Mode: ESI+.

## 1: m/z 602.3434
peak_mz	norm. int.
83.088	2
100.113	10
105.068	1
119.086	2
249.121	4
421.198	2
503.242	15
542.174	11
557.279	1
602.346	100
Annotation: By mass alone: 119.086 C9H11+, 100.113 C6H14N+. RT = 97 s

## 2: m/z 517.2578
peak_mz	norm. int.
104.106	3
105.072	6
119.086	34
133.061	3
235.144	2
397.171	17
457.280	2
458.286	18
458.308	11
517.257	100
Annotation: By mass alone: 119.086 C9H11+, 104.106 C5H14NO+. RT = 112 s

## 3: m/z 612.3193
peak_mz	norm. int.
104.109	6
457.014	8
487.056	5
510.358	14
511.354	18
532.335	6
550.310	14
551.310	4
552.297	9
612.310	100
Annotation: Losses from the precursor: C2H4O2 to 552.297. RT = 119 s

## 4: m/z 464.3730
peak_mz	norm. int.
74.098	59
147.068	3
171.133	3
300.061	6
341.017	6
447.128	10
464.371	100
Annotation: Ion formula probably C28H50NO4+. This scan alone may not settle the call. RT = 148 s

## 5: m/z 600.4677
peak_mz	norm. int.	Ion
71.091	1
89.062	2
133.084	13
177.115	5	C11H15NO+•
415.255	25	C18H39O10+ (loss of C12H27N)
583.437	2
600.464	100	precursor
Annotation: [M+NH4]+ of C30H62O10; probably Polidocanol, CCCCCCCCCCCCOCCOCCOCCOCCOCCOCCOCCOCCOCCO or a near isomer. This scan alone may not settle the call. (p = 0.79). RT = 149 s.
Chance of each structure for C30H62O10 [M+NH4]+: Polidocanol, CCCCCCCCCCCCOCCOCCOCCOCCOCCOCCOCCOCCOCCO: 79%; none of these: 21%

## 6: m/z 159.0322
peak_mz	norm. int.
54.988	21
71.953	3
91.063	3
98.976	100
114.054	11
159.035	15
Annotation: Reads as inorganic or metal-containing ion. (p = 0.80). RT = 160 s

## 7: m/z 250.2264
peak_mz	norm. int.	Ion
100.111	10
121.079	5
123.081	6
124.086	28	C6H10N3+ (loss of C9H18)
166.135	20	C9H16N3+ (loss of C6H12)
167.157	6
186.128	5
208.181	30	C12H22N3+ (loss of C3H6)
233.161	13
250.230	100	precursor
Annotation: Ion formula probably C15H28N3+. This scan alone may not settle the call. (p = 0.53). RT = 161 s

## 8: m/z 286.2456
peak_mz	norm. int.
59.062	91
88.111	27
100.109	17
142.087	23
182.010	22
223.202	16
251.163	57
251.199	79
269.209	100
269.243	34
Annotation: By mass alone: 88.111 C5H14N+. RT = 164 s

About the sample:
Sample metadata: material: lipid standards; run type: standard; method: reversed-phase LC-MS, positive mode, QTOF
Data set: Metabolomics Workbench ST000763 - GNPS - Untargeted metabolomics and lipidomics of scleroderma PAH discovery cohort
